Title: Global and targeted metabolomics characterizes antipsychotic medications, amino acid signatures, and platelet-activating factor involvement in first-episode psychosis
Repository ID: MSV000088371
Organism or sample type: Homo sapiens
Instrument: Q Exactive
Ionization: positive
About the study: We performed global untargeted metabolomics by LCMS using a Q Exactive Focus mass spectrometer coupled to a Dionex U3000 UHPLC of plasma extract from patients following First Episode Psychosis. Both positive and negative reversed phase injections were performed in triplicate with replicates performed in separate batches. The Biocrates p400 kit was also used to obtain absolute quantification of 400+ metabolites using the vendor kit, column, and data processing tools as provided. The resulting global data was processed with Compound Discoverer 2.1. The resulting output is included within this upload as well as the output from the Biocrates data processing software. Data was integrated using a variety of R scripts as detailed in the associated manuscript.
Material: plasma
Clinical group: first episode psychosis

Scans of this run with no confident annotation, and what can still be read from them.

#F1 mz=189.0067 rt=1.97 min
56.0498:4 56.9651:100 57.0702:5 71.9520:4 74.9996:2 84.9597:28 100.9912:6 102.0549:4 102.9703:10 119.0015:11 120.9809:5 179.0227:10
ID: Probably not a sample metabolite as such: calcium adduct ion, CaC5H9O5+.

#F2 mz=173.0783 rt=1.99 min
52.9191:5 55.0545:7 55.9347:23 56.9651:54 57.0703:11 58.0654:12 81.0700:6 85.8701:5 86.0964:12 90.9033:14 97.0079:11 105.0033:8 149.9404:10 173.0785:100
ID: Fragments with one fitting formula: 57.0703 C4H9+. Formula: undetermined. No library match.

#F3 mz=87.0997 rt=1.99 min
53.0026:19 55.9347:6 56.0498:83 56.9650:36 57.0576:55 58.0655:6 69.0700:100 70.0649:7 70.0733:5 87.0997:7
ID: Ion formula C5H12N+; adduct and structure open. The selected precursor is its M+1 isotope peak.

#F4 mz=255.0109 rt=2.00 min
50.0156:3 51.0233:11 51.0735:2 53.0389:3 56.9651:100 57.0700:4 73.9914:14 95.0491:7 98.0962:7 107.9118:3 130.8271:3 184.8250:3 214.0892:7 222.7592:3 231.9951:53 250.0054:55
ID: Fragments with one fitting formula: 51.0233 C4H3+. Formula: undetermined. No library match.

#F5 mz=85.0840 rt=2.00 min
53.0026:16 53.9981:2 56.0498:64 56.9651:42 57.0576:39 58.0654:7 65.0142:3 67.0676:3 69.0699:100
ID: Ion formula C5H10N+; adduct and structure open. The selected precursor is its M+1 isotope peak.

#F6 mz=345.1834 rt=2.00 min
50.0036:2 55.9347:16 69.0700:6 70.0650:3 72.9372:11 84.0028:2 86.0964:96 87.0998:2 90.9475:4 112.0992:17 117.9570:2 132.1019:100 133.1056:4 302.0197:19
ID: Fragments with one fitting formula: 132.1019 C6H14NO2+, 86.0964 C5H12N+, 69.0700 C5H9+. Tentative formulas, best first: C16H29N2O4S+ (58% of fragment height). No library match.

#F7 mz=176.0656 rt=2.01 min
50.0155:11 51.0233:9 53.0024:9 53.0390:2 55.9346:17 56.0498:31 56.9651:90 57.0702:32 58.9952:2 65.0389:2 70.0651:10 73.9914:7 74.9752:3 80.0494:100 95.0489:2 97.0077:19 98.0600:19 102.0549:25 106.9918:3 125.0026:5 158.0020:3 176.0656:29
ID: Fragments with one fitting formula: 102.0549 C4H8NO2+, 98.0600 C5H8NO+. Formula: undetermined. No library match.

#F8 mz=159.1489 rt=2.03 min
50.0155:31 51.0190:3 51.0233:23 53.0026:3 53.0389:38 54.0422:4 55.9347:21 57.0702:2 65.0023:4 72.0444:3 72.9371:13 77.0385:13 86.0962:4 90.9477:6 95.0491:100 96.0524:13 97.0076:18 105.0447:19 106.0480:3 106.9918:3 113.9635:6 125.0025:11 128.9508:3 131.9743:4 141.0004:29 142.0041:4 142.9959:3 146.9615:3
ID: Tentative composition C8H19N2O+. Much of the strong signal is not assigned to this ion.

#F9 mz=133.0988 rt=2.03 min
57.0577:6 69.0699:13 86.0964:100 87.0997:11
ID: Fragments with one fitting formula: 86.0964 C5H12N+, 69.0699 C5H9+. Formula: undetermined. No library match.

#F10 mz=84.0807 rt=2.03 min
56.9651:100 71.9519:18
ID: Ion formula C5H10N+; adduct and structure open. This scan alone may not settle the call. Much of the strong signal is not assigned to this ion.

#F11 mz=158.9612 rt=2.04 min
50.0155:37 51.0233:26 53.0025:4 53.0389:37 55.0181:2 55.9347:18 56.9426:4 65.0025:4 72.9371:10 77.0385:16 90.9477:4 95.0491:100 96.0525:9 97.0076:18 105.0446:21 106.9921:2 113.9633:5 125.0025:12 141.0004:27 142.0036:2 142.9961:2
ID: Probably not a sample metabolite as such: iron adduct ion, FeC3H5NO3+. This scan alone may not settle the call.

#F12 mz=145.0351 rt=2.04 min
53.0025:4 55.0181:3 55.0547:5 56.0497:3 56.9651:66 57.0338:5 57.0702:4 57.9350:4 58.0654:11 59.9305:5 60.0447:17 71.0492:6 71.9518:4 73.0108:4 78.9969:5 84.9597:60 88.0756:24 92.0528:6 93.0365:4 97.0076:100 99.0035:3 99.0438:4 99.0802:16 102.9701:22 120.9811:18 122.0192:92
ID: Fragments with one fitting formula: 71.0492 C4H7O+. Formula: undetermined. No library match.

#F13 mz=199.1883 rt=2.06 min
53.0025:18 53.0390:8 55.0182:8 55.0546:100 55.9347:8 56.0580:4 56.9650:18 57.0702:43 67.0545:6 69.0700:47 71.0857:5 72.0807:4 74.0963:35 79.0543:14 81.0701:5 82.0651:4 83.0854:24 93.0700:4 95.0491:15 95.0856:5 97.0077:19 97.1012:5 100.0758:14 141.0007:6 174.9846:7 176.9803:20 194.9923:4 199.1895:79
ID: Fragments with one fitting formula: 74.0963 C4H12N+. Formula: undetermined. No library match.

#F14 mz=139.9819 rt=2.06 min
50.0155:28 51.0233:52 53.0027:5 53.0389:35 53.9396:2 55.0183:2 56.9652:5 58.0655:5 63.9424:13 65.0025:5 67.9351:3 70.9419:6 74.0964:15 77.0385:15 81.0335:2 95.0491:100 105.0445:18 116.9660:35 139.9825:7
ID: Formula: undetermined. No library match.

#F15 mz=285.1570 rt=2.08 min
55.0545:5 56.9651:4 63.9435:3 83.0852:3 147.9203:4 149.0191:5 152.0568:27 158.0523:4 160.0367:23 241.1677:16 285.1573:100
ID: Ion formula C15H22N2NaO2+; adduct and structure open. This scan alone may not settle the call.

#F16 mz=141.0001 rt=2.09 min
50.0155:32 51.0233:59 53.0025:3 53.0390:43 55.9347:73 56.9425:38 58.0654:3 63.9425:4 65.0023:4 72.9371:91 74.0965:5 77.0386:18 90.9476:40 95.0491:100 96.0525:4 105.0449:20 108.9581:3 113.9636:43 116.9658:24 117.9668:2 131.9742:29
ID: Ion formula C6H5O2S+; adduct and structure open. Much of the strong signal is not assigned to this ion.

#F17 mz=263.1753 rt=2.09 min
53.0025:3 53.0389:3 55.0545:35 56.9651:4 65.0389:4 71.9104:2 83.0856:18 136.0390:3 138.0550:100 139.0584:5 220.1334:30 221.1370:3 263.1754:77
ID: Tentative composition C15H23N2O2+.
Fragment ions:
55.0545 C4H7+
83.0856 C6H11+ (C9H12N2O2 lost)
138.0550 C7H8NO2+ (C8H15N lost)
220.1334 C13H18NO2+ (C2H5N lost)
263.1754 C15H23N2O2+ precursor
Chance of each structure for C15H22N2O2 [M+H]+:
0.10 4-(2-aminoethoxy)-N-cyclohexylbenzamide, NCCOc1ccc(C(=O)NC2CCCCC2)cc1
0.90 not listed

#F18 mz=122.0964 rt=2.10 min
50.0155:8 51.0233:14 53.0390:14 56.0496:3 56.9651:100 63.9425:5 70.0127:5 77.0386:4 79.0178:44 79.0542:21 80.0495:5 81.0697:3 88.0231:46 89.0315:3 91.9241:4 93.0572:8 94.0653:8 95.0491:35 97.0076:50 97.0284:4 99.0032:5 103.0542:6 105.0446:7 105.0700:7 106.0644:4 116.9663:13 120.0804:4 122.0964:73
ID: Ion formula C8H12N+; adduct and structure open. This scan alone may not settle the call. Much of the strong signal is not assigned to this ion.

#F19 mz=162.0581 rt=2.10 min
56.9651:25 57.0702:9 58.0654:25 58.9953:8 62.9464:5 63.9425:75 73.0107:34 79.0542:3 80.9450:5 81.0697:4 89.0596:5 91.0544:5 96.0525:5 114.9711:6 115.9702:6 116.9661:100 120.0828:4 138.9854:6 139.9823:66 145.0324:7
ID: Ion formula C6H12NO2S+; adduct and structure open. Much of the strong signal is not assigned to this ion.
